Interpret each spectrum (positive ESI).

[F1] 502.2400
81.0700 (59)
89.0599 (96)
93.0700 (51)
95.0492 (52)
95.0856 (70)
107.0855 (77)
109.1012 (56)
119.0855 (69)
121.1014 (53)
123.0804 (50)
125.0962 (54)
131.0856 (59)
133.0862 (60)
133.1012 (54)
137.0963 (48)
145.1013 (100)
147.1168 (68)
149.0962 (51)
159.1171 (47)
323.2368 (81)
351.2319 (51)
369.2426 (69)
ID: Ion formula probably C25H37NNaO8+. Another ion of the same compound would help confirm this. Estimated probability 0.73. RT 2.6 min.
Annotated peaks: m/z 81.0700 C6H9+; m/z 89.0599 C4H9O2+; m/z 93.0700 C7H9+; m/z 95.0492 C6H7O+; m/z 95.0856 C7H11+; m/z 107.0855 C8H11+; m/z 109.1012 C8H13+; m/z 119.0855 C9H11+; m/z 121.1014 C9H13+; m/z 123.0804 C8H11O+; m/z 125.0962 C8H13O+; m/z 131.0856 C10H11+; m/z 133.0862 C6H13O3+; m/z 133.1012 C10H13+; m/z 137.0963 C9H13O+; m/z 145.1013 C11H13+; m/z 147.1168 C11H15+; m/z 149.0962 C10H13O+; m/z 159.1171 C12H15+

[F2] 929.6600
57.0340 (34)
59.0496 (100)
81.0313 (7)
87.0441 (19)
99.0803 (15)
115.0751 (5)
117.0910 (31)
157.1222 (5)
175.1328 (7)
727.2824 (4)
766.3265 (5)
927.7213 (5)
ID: Small ions: 87.0441 C4H7O2+, 59.0496 C3H7O+, 57.0340 C3H5O+. RT 6.9 min.

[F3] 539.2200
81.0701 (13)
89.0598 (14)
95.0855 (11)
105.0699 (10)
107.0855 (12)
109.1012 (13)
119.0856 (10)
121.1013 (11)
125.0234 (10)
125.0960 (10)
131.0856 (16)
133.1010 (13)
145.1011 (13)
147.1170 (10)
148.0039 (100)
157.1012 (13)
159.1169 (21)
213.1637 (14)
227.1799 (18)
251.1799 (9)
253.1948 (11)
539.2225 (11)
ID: Small ions: 159.1169 C12H15+, 157.1012 C12H13+, 147.1170 C11H15+, 145.1011 C11H13+, 133.1010 C10H13+, 131.0856 C10H11+, 121.1013 C9H13+, 119.0856 C9H11+, 109.1012 C8H13+, 107.0855 C8H11+, 105.0699 C8H9+, 95.0855 C7H11+, 89.0598 C4H9O2+, 81.0701 C6H9+. RT 2.7 min.

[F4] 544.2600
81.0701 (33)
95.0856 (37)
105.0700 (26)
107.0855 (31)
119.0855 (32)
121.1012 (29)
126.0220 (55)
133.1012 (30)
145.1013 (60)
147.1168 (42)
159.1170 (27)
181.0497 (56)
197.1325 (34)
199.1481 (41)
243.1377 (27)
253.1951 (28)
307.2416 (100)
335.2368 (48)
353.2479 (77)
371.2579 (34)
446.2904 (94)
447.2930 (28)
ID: Small ions: 159.1170 C12H15+, 147.1168 C11H15+, 145.1013 C11H13+, 133.1012 C10H13+, 121.1012 C9H13+, 119.0855 C9H11+, 107.0855 C8H11+, 105.0700 C8H9+, 95.0856 C7H11+, 81.0701 C6H9+. Formula candidates: C26H42NO9S+ (96% of fragment height). RT 2.5 min.

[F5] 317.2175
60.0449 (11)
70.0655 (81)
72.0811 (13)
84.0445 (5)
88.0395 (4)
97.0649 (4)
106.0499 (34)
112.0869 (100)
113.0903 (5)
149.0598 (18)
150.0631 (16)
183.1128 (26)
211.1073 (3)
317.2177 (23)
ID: Small ions: 106.0499 C3H8NO3+, 84.0445 C4H6NO+, 72.0811 C4H10N+, 70.0655 C4H8N+, 60.0449 C2H6NO+. Formula candidates: C14H29N4O4+ (87% of fragment height). RT 0.6 min.

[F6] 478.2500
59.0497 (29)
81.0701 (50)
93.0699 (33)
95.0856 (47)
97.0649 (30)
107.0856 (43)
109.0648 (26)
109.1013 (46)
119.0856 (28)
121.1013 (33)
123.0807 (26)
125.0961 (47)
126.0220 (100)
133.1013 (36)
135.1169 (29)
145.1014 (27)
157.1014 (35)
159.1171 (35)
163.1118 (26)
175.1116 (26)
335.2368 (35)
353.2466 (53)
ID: Small ions: 159.1171 C12H15+, 157.1014 C12H13+, 145.1014 C11H13+, 135.1169 C10H15+, 133.1013 C10H13+, 121.1013 C9H13+, 119.0856 C9H11+, 109.1013 C8H13+, 107.0856 C8H11+, 95.0856 C7H11+, 93.0699 C7H9+, 81.0701 C6H9+, 59.0497 C3H7O+. RT 3.2 min.

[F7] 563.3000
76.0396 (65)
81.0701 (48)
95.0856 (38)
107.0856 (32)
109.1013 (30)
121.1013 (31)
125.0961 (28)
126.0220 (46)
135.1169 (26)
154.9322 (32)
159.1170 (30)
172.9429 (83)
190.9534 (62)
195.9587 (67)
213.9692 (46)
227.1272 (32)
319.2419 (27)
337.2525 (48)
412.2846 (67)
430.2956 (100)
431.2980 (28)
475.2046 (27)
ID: Small ions: 159.1170 C12H15+, 135.1169 C10H15+, 121.1013 C9H13+, 109.1013 C8H13+, 107.0856 C8H11+, 95.0856 C7H11+, 81.0701 C6H9+, 76.0396 C2H6NO2+. RT 3.2 min.

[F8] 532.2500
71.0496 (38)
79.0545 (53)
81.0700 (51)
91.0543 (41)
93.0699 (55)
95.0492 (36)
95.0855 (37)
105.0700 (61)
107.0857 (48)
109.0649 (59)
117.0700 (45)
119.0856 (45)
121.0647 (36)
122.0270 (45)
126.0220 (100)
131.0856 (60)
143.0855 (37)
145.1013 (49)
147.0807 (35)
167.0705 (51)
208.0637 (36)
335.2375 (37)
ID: Small ions: 145.1013 C11H13+, 143.0855 C11H11+, 131.0856 C10H11+, 119.0856 C9H11+, 117.0700 C9H9+, 107.0857 C8H11+, 105.0700 C8H9+, 95.0855 C7H11+, 93.0699 C7H9+, 91.0543 C7H7+, 81.0700 C6H9+, 79.0545 C6H7+, 71.0496 C4H7O+. RT 2.0 min.

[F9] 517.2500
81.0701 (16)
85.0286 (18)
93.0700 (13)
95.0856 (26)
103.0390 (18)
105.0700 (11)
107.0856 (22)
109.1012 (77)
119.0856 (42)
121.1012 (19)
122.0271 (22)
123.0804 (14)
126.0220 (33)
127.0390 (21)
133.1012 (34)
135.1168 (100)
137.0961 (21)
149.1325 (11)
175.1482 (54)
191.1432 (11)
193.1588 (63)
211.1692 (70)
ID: Small ions: 149.1325 C11H17+, 135.1168 C10H15+, 133.1012 C10H13+, 121.1012 C9H13+, 119.0856 C9H11+, 109.1012 C8H13+, 107.0856 C8H11+, 105.0700 C8H9+, 103.0390 C4H7O3+, 95.0856 C7H11+, 93.0700 C7H9+, 85.0286 C4H5O2+, 81.0701 C6H9+. RT 2.5 min.

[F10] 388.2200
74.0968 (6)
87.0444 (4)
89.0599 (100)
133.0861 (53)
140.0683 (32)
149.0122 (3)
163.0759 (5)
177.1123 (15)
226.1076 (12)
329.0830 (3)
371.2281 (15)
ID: Small ions: 89.0599 C4H9O2+, 74.0968 C4H12N+. RT 1.2 min.

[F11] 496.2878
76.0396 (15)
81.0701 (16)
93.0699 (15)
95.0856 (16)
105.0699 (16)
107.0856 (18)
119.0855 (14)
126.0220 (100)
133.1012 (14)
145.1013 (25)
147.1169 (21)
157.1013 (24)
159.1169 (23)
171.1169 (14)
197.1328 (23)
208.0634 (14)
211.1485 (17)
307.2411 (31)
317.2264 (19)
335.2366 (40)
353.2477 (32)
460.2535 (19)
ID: Small ions: 171.1169 C13H15+, 159.1169 C12H15+, 157.1013 C12H13+, 147.1169 C11H15+, 145.1013 C11H13+, 133.1012 C10H13+, 119.0855 C9H11+, 107.0856 C8H11+, 105.0699 C8H9+, 95.0856 C7H11+, 93.0699 C7H9+, 81.0701 C6H9+, 76.0396 C2H6NO2+. Formula candidates: C30H42NO3S+ (91% of fragment height). RT 2.3 min.

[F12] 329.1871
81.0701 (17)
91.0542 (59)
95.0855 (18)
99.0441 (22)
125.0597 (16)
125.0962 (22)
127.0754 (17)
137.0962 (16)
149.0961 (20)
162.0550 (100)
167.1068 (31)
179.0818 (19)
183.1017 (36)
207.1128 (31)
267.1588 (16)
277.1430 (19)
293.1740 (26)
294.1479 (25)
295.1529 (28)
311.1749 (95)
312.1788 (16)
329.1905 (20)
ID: [M+H]+ of C19H24N2O3, probably labetalol, CC(CCc1ccccc1)NCC(O)c1ccc(O)c(C(N)=O)c1. A better scan would help confirm this. Estimated probability 0.78. RT 2.4 min.
Possible structures for C19H24N2O3 [M+H]+ (probability): labetalol, CC(CCc1ccccc1)NCC(O)c1ccc(O)c(C(N)=O)c1: 0.78; none of these: 0.22
Annotated peaks: m/z 81.0701 C6H9+; m/z 91.0542 C7H7+ benzyl/tropylium; m/z 95.0855 C7H11+; m/z 99.0441 C5H7O2+; m/z 125.0597 C7H9O2+; m/z 125.0962 C8H13O+; m/z 127.0754 C7H11O2+; m/z 137.0962 C9H13O+; m/z 149.0961 C10H13O+; m/z 162.0550 C9H8NO2+; m/z 167.1068 C10H15O2+; m/z 179.0818 C9H11N2O2+; m/z 183.1017 C10H15O3+; m/z 207.1128 C11H15N2O2+; m/z 294.1479 C19H20NO2+; m/z 311.1749 C19H23N2O2+

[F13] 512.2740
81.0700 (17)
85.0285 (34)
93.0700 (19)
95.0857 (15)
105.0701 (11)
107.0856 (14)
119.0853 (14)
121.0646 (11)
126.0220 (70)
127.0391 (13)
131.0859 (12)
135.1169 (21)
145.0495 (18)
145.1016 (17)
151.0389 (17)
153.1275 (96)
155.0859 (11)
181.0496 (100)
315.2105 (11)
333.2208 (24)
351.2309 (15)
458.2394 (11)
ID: C22H42NO12+; most likely C22H38O12 as [M+NH4]+. No structure assigned. A better scan would help confirm this. Estimated probability 0.76. RT 2.1 min.
Annotated peaks: m/z 81.0700 C6H9+; m/z 85.0285 C4H5O2+; m/z 93.0700 C7H9+; m/z 95.0857 C7H11+; m/z 105.0701 C8H9+; m/z 107.0856 C8H11+; m/z 119.0853 C9H11+; m/z 121.0646 C8H9O+; m/z 127.0391 C6H7O3+; m/z 131.0859 C10H11+; m/z 135.1169 C10H15+; m/z 145.0495 C6H9O4+; m/z 145.1016 C11H13+; m/z 151.0389 C8H7O3+; m/z 153.1275 C10H17O+; m/z 155.0859 C12H11+; m/z 181.0496 C9H9O4+; m/z 458.2394 C22H36NO9+

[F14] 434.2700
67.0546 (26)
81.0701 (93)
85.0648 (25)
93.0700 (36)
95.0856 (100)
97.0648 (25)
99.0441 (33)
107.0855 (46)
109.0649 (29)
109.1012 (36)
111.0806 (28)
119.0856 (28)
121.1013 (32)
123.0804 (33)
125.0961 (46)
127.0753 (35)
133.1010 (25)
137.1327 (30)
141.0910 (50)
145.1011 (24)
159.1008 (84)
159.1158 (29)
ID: Small ions: 145.1011 C11H13+, 137.1327 C10H17+, 133.1010 C10H13+, 121.1013 C9H13+, 119.0856 C9H11+, 109.1012 C8H13+, 107.0855 C8H11+, 95.0856 C7H11+, 93.0700 C7H9+, 81.0701 C6H9+, 67.0546 C5H7+. Formula candidates: C28H36NO3+ (100% of fragment height); C25H40NO3S+ (100% of fragment height). RT 2.7 min.

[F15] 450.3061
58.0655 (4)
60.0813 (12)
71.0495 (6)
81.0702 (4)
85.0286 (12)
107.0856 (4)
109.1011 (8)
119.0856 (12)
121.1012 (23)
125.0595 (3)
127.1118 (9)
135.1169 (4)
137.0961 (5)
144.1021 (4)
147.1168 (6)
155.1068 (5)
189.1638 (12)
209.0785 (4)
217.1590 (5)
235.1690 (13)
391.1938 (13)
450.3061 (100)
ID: Small ions: 147.1168 C11H15+, 135.1169 C10H15+, 121.1012 C9H13+, 119.0856 C9H11+, 109.1011 C8H13+, 107.0856 C8H11+, 85.0286 C4H5O2+, 81.0702 C6H9+, 60.0813 C3H10N+, 58.0655 C3H8N+. RT 1.7 min.

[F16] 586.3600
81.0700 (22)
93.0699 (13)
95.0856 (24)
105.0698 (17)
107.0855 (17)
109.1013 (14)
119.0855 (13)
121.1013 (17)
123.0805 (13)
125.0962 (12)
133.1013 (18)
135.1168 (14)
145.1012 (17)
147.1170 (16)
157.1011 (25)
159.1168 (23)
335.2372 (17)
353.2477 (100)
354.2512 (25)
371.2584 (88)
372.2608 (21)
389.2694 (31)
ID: Ion formula probably C30H52NO10+. Likely class: Steroids and steroid derivatives. Estimated probability 0.57. RT 2.6 min.
Annotated peaks: m/z 81.0700 C6H9+; m/z 93.0699 C7H9+; m/z 95.0856 C7H11+; m/z 105.0698 C8H9+; m/z 107.0855 C8H11+; m/z 109.1013 C8H13+; m/z 119.0855 C9H11+; m/z 121.1013 C9H13+; m/z 123.0805 C8H11O+; m/z 125.0962 C8H13O+; m/z 133.1013 C10H13+; m/z 135.1168 C10H15+; m/z 145.1012 C11H13+; m/z 147.1170 C11H15+; m/z 157.1011 C12H13+; m/z 159.1168 C12H15+; m/z 389.2694 C24H37O4+

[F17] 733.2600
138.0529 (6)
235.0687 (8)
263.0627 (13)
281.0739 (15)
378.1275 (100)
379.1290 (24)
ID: Formula candidates: C36H46O14P+ (100% of fragment height). RT 0.9 min.

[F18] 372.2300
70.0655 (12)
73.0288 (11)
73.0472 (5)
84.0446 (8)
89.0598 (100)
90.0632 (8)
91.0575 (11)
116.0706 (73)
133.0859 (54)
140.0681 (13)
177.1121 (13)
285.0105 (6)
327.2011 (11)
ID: Small ions: 116.0706 C5H10NO2+, 89.0598 C4H9O2+, 84.0446 C4H6NO+, 73.0288 C3H5O2+, 70.0655 C4H8N+. RT 0.8 min.

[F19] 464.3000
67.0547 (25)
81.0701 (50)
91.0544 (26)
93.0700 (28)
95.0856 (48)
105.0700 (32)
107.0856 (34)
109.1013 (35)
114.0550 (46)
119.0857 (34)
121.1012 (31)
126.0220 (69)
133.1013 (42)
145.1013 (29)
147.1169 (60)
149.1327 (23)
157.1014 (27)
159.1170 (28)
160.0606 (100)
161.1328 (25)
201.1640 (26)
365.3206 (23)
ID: Small ions: 161.1328 C12H17+, 159.1170 C12H15+, 157.1014 C12H13+, 149.1327 C11H17+, 147.1169 C11H15+, 145.1013 C11H13+, 133.1013 C10H13+, 121.1012 C9H13+, 119.0857 C9H11+, 114.0550 C5H8NO2+, 109.1013 C8H13+, 107.0856 C8H11+, 105.0700 C8H9+, 95.0856 C7H11+, 93.0700 C7H9+, 91.0544 C7H7+, 81.0701 C6H9+, 67.0547 C5H7+. RT 3.5 min.

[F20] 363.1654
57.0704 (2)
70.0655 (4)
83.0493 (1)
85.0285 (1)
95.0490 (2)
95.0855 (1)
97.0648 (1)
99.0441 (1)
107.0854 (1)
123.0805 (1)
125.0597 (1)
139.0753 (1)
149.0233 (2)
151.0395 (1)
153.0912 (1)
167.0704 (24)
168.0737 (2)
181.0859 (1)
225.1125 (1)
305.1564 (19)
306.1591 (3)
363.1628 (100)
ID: Small ions: 107.0854 C8H11+, 95.0855 C7H11+, 85.0285 C4H5O2+, 70.0655 C4H8N+, 57.0704 C4H9+. RT 1.7 min.

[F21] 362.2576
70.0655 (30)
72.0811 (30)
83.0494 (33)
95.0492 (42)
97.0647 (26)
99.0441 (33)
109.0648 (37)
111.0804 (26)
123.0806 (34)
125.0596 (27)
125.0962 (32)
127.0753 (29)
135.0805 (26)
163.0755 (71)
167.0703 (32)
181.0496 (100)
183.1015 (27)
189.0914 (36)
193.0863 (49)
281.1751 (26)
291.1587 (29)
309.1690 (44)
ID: Small ions: 72.0811 C4H10N+, 70.0655 C4H8N+. RT 2.0 min.

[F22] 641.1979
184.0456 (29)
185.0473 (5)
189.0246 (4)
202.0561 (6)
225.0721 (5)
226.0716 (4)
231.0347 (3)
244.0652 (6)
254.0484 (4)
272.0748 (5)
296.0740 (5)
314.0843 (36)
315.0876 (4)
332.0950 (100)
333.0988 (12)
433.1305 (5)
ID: [2M+Na]+ of C11H19NO9; a weak lead is N-acetylneuraminate, CC(=O)NC1C(O)CC(O)(C(=O)O)OC1C(O)C(O)CO or something close to it. Another ion of the same compound would help confirm this. Estimated probability 0.63. RT 0.3 min.
Annotated peaks: m/z 184.0456 C4H10NO7+; m/z 202.0561 C4H12NO8+; m/z 244.0652 C6H14NO9+; m/z 254.0484 C5H13NNaO9+; m/z 296.0740 C11H15NNaO7+; m/z 314.0843 C11H17NNaO8+; m/z 332.0950 C11H19NNaO9+

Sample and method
Organism or sample type: Homo sapiens
MS platform: Q Exactive
Extract: ethanol-water (9:1)
Method: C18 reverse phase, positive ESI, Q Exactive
Material: feces
Time: day 1
Tags: SEED, untargeted metabolomics, fecal
